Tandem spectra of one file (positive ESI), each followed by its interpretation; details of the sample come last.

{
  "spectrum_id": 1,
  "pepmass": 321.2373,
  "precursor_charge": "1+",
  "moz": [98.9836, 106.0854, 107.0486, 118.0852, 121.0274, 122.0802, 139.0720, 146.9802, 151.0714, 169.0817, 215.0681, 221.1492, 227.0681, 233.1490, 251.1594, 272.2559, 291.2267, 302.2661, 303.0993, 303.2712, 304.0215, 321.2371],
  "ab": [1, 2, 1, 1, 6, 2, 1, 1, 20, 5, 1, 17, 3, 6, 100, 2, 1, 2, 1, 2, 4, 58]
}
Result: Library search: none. Ranked ion formulas (unconfirmed): C18H34NaO3+ 0.13. RT 7.6 min.

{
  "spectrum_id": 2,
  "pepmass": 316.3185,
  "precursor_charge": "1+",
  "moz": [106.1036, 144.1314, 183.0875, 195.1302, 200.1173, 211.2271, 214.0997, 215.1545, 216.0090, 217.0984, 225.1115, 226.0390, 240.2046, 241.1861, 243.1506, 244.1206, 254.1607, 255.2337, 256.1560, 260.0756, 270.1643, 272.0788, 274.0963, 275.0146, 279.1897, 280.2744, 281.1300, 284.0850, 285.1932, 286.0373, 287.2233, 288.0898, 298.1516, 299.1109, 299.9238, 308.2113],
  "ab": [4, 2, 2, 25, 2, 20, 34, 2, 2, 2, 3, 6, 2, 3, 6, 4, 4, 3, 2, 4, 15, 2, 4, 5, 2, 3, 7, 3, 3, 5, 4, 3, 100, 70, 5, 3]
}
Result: Best ion formula, uncertain: C19H42NO2+. Some main peaks are unassigned, so the spectrum may be mixed. RT 7.6 min.

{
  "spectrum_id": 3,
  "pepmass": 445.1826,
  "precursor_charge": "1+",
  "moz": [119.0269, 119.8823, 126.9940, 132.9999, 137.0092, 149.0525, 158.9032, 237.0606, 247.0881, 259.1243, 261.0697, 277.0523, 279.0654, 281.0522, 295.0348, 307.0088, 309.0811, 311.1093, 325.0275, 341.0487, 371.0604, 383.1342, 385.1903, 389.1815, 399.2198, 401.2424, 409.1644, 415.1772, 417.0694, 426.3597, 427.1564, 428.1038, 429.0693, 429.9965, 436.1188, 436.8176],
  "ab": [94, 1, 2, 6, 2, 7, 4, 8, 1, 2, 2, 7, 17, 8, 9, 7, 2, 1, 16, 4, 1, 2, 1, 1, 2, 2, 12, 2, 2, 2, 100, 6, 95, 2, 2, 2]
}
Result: The ion is C24H29O8+. This scan alone may not settle the call. Some main peaks are unassigned, so the spectrum may be mixed. RT 7.7 min.

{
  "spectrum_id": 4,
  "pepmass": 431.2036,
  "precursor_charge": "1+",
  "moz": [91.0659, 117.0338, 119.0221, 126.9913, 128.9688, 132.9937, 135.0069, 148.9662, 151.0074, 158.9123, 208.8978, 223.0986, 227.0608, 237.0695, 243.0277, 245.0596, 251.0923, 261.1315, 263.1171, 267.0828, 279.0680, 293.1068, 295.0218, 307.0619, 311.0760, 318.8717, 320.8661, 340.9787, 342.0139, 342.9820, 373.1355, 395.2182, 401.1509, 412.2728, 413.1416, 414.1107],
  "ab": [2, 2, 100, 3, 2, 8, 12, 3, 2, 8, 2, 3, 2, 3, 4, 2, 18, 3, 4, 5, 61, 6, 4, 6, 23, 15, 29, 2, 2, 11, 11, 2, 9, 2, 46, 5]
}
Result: The ion is C24H31O7+. This scan alone may not settle the call. Some main peaks are unassigned, so the spectrum may be mixed. RT 7.7 min.

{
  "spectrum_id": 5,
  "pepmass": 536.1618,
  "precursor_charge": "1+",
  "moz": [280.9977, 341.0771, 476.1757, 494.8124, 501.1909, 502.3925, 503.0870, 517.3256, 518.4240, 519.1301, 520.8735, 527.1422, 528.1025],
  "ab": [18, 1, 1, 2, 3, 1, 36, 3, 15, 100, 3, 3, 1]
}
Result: Reads as siloxane background ion. This scan alone may not settle the call. (p = 0.93). RT 7.8 min.

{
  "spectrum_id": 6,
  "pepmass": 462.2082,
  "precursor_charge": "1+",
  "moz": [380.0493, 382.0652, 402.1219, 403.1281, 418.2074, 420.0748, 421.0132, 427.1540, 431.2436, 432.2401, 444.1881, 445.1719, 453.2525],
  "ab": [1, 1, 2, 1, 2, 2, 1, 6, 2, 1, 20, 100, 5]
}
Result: Best ion formula, uncertain: C24H32NO8+. This ion alone may not settle the call. RT 7.9 min.

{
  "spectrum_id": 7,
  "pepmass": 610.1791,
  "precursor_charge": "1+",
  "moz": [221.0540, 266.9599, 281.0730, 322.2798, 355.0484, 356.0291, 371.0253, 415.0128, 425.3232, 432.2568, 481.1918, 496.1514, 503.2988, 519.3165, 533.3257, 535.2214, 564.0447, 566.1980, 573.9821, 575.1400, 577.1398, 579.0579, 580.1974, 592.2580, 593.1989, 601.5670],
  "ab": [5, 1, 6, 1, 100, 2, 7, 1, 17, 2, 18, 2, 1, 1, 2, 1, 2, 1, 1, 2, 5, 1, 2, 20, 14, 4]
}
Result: Reads as siloxane background ion. This scan alone may not settle the call. (p = 0.93). RT 8.0 min.

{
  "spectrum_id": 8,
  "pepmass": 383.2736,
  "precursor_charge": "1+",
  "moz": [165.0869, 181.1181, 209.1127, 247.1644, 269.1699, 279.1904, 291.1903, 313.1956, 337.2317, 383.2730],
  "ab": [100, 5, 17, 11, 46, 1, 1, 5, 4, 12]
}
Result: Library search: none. Ranked ion formulas (unconfirmed): C20H40NaO5+ 0.20. RT 8.0 min.

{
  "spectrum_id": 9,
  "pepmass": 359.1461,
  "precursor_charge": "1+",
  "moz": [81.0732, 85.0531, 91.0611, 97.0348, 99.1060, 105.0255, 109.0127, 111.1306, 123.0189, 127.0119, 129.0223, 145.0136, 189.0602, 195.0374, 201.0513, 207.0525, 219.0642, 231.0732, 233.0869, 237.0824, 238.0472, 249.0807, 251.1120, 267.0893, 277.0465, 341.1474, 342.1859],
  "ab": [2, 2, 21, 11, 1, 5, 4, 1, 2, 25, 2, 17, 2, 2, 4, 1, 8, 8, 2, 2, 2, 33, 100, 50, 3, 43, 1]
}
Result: Best ion formula, uncertain: C20H23O6+. This scan alone may not settle the call. Some main peaks are unassigned, so the spectrum may be mixed. RT 8.2 min.

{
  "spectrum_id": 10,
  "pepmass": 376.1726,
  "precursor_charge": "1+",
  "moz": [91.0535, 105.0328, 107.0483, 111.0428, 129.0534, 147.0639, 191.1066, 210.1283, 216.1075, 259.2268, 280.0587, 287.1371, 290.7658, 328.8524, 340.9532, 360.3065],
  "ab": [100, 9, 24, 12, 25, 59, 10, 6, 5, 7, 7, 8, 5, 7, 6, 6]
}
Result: C20H26NO6+; most likely C20H22O6 as [M+NH4]+. No structure assigned. (p = 0.82). RT 8.2 min.
Ranked candidates for C20H22O6 [M+NH4]+: OCC(O)C1OC(c2ccccc2)OC2COC(c3ccccc3)OC21: 0.13; OC1COC(c2ccccc2)OC1C(O)C1COC(c2ccccc2)O1: 0.08; OCC1OC(c2ccccc2)OC2C(CO)OC(c3ccccc3)OC12: 0.08; OC(C1COC(c2ccccc2)O1)C(O)C1COC(c2ccccc2)O1: 0.07; OC1COC(c2ccccc2)OC(C2COC(c3ccccc3)O2)C1O: 0.05; something else: 0.59
Assigned peaks: 147.0639 = C6H11O4+; 129.0534 = C6H9O3+; 111.0428 = C6H7O2+; 107.0483 = C7H7O+; 105.0328 = C7H5O+; 91.0535 = C7H7+

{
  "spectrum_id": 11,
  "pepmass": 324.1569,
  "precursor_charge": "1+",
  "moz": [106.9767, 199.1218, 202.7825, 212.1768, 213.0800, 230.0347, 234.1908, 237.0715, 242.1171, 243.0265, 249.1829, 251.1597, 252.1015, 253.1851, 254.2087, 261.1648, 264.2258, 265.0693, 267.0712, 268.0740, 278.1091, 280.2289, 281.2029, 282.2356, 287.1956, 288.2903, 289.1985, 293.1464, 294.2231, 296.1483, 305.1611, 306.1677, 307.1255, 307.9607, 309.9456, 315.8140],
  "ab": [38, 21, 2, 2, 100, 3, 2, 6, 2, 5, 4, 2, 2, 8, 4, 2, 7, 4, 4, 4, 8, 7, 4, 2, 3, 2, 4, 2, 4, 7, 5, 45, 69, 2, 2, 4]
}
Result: Best ion formula, uncertain: C20H22NO3+. This scan alone may not settle the call. Some main peaks are unassigned, so the spectrum may be mixed. RT 8.2 min.

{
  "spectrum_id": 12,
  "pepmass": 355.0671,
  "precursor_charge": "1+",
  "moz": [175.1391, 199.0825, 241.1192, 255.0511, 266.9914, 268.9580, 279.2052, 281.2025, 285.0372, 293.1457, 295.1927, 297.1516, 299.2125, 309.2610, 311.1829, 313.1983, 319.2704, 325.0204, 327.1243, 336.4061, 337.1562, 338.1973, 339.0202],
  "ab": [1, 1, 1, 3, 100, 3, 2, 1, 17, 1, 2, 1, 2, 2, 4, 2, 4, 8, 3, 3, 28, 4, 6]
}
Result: Reads as siloxane background ion. This scan alone may not settle the call. (p = 0.93). RT 8.5 min.

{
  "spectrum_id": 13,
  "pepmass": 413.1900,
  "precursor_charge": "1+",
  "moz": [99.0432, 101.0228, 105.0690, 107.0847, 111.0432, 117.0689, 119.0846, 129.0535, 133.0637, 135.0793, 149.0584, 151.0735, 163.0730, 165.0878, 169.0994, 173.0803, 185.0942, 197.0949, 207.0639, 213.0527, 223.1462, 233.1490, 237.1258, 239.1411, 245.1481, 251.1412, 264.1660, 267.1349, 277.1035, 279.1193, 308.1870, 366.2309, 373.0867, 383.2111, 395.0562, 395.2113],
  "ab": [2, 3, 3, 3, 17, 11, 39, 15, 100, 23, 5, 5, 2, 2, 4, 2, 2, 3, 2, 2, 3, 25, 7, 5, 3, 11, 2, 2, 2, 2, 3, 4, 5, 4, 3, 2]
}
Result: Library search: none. Ranked ion formulas (unconfirmed): C22H30NaO6+ 0.22. By mass alone: 135.0793 C9H11O+, 129.0535 C6H9O3+, 119.0846 C9H11+, 117.0689 C9H9+, 111.0432 C6H7O2+. RT 8.6 min.

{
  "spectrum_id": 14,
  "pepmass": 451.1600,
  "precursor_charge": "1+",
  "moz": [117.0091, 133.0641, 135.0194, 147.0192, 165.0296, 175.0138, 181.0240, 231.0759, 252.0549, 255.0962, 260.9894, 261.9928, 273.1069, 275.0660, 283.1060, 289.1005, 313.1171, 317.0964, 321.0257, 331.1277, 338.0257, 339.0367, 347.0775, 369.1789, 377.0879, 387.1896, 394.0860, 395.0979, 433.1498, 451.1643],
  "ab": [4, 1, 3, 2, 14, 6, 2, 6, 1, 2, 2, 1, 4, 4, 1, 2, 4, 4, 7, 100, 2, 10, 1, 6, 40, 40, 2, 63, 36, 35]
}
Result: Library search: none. Ranked ion formulas (unconfirmed): C21H28N2O7P+ 0.30. Neutral losses: H2O to 433.1498, C4H8 to 395.0979. RT 8.6 min.

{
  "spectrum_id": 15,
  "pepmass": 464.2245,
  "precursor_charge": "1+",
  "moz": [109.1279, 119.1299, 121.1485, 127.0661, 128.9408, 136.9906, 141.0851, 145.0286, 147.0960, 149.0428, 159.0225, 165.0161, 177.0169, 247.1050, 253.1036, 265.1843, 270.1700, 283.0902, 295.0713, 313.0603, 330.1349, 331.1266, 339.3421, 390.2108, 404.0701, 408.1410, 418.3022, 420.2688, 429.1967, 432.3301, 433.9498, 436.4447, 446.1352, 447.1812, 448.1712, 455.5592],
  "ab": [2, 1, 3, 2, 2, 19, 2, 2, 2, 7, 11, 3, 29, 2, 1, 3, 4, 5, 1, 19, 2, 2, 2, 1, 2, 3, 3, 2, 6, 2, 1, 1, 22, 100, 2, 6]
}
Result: Best ion formula, uncertain: C24H34NO8+. This scan alone may not settle the call. Some main peaks are unassigned, so the spectrum may be mixed. RT 8.7 min.

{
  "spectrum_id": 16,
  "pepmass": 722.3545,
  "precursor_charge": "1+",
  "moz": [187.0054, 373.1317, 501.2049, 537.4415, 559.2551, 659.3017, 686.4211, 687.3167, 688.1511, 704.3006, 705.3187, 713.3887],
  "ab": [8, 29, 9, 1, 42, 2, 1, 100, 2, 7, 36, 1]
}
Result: C33H56NO16+; most likely C33H52O16 as [M+NH4]+. No structure assigned. This scan alone may not settle the call. (p = 0.77). RT 8.7 min.
Assigned peaks: 687.3167 = C33H51O15+ (H2O + NH3 lost); 559.2551 = C23H43O15+ (C10H13NO lost); 373.1317 = C13H25O12+

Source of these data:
Sample origin: Homo sapiens
Mass spectrometer: LTQ Orbitrap Velos
Preparation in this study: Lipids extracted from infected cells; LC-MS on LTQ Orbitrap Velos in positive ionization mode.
Sample: dose: MOI 5; strain: 2B4; treatment: icSARS-CoV infection; material: cells; method: lipidomics, positive ionization, LTQ Orbitrap Velos; time: 24 h post-infection
Data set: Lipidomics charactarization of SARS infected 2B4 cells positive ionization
Keywords: proteomics
